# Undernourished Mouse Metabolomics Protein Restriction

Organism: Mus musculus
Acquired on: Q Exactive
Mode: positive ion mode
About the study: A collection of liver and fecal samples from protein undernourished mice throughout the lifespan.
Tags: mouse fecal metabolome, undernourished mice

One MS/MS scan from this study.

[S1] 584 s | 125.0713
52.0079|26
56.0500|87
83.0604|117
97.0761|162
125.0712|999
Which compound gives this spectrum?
Ion C6H9N2O+, likely [M+H]+ of C6H8N2O; structure open.
Peaks:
- 56.0500 = C3H6N+ loss of C3H3NO
- 83.0604 = C4H7N2+ loss of C2H2O
- 97.0761 = C5H9N2+ loss of CO
- 125.0712 = C6H9N2O+ precursor
